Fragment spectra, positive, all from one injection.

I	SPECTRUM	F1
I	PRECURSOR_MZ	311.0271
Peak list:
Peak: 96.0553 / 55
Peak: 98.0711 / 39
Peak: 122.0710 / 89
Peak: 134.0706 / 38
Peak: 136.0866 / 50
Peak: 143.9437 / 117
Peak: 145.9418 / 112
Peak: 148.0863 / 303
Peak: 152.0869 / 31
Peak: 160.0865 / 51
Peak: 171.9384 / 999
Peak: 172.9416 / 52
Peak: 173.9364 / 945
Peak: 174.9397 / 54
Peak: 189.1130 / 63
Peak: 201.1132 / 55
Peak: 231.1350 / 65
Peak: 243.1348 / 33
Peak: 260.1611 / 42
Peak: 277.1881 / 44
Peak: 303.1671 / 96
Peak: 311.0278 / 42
Low-mass fragments fit 96.0553 C4H6N3+. RT 6.1 min.

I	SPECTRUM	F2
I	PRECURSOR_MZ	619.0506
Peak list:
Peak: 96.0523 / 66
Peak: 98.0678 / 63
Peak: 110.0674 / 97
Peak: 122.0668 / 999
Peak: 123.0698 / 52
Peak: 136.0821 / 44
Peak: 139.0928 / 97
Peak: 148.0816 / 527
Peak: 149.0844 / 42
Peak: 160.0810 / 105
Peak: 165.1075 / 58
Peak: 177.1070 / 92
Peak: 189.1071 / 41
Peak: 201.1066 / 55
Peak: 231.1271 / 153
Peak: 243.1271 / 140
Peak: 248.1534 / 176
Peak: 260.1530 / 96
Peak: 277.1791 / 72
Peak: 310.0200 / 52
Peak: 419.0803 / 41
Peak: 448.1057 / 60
Ion C22H25Br2N10O2+, likely [M+H]+ of C22H24Br2N10O2; structure open. RT 5.7 min.
Structure candidates for C22H24Br2N10O2 [M+H]+, most likely first: Sceptrin, N=c1[nH]cc(C2C(CNC(=O)c3cc(Br)c[nH]3)C(CNC(=O)c3cc(Br)c[nH]3)C2c2c[nH]c(=N)[nH]2)[nH]1 (41%) | Ageliferin, Nc1nc(C2c3[nH]c(N)nc3CC(CNC(=O)c3cc(Br)c[nH]3)C2CNC(=O)c2cc(Br)c[nH]2)c[nH]1 (14%) | Nc1ncc(C(CCNC(=O)c2cc(Br)c[nH]2)c2[nH]c(N)nc2C=CCNC(=O)c2cc(Br)c[nH]2)[nH]1 (4%) | something else (41%)

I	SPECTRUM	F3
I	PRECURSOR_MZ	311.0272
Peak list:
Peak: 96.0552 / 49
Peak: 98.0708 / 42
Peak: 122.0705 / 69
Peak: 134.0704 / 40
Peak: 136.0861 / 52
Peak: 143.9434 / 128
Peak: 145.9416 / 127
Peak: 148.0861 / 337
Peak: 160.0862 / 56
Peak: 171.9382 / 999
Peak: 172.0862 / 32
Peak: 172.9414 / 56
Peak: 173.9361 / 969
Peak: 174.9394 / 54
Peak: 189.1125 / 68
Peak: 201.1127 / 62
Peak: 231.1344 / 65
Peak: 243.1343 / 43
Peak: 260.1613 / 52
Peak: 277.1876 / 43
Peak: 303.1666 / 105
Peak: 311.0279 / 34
Unassigned. RT 6.1 min.

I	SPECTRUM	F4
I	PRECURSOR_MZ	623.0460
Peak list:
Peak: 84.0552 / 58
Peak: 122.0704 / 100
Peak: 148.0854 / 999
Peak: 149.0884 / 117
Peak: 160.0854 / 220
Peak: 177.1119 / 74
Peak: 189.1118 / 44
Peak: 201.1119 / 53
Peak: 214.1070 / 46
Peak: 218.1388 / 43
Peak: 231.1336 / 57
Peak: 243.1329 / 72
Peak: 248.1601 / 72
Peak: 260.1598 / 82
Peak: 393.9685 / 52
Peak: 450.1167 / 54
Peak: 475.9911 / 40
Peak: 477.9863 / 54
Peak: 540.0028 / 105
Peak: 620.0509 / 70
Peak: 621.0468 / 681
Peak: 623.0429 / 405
Low-mass fragments fit 122.0704 C6H8N3+, 84.0552 C3H6N3+. RT 6.1 min.

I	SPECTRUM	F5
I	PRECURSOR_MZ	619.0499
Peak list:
Peak: 80.0468 / 41
Peak: 96.0522 / 77
Peak: 98.0677 / 64
Peak: 110.0673 / 103
Peak: 122.0667 / 999
Peak: 123.0695 / 60
Peak: 136.0823 / 41
Peak: 139.0928 / 103
Peak: 148.0815 / 515
Peak: 160.0812 / 102
Peak: 165.1075 / 53
Peak: 177.1072 / 96
Peak: 189.1068 / 39
Peak: 201.1066 / 52
Peak: 231.1272 / 158
Peak: 243.1269 / 127
Peak: 248.1532 / 178
Peak: 260.1530 / 94
Peak: 277.1789 / 75
Peak: 310.0194 / 53 C12H13BrN3O2+
Peak: 419.0805 / 40
Peak: 448.1060 / 58
Ion C22H25Br2N10O2+, likely [M+H]+ of C22H24Br2N10O2; structure open. RT 5.6 min.
Structure candidates for C22H24Br2N10O2 [M+H]+, most likely first: Sceptrin, N=c1[nH]cc(C2C(CNC(=O)c3cc(Br)c[nH]3)C(CNC(=O)c3cc(Br)c[nH]3)C2c2c[nH]c(=N)[nH]2)[nH]1 (41%) | Ageliferin, Nc1nc(C2c3[nH]c(N)nc3CC(CNC(=O)c3cc(Br)c[nH]3)C2CNC(=O)c2cc(Br)c[nH]2)c[nH]1 (14%) | Nc1ncc(C(CCNC(=O)c2cc(Br)c[nH]2)c2[nH]c(N)nc2C=CCNC(=O)c2cc(Br)c[nH]2)[nH]1 (4%) | something else (41%)

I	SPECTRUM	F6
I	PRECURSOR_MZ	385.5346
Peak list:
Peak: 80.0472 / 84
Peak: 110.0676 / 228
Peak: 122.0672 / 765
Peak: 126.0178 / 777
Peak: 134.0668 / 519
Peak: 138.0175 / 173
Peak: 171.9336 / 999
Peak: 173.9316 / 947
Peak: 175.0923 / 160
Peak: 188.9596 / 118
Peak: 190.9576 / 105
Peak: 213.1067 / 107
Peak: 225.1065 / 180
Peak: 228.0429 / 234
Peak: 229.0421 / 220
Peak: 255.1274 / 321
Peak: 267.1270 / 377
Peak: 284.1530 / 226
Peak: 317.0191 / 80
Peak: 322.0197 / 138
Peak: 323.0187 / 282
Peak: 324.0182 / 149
Low-mass fragments fit 126.0178 C5H4NO3+. RT 5.7 min.

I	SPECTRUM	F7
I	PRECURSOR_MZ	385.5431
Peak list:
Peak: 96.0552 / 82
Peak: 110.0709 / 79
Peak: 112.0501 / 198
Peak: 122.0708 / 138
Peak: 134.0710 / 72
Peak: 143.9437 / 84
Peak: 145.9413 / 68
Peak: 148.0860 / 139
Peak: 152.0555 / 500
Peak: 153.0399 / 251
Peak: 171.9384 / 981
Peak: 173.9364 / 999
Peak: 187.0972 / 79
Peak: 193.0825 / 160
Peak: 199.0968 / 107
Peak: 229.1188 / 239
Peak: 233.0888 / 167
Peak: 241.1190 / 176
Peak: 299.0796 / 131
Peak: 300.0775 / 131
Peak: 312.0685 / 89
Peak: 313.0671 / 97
Low-mass fragments fit 148.0860 C8H10N3+, 134.0710 C7H8N3+, 122.0708 C6H8N3+, 112.0501 C4H6N3O+, 110.0709 C5H8N3+, 96.0552 C4H6N3+. RT 5.5 min.

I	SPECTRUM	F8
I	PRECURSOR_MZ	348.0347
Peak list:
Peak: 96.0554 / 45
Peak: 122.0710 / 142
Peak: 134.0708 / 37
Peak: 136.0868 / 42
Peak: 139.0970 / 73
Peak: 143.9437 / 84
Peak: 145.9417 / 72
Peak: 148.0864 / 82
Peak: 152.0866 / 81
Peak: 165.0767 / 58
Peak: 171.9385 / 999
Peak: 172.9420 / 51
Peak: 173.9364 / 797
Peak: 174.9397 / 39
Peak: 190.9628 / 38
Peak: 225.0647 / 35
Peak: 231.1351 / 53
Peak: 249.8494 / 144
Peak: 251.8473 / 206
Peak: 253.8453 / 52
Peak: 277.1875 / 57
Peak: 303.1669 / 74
Low-mass fragments fit 139.0970 C6H11N4+, 122.0710 C6H8N3+. RT 6.2 min.

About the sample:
Organism: Agelas (sponge)
Extract: dichloromethane-methanol (1:1)
Material: frozen sponge tissue
Setting: Solomon Islands
Method: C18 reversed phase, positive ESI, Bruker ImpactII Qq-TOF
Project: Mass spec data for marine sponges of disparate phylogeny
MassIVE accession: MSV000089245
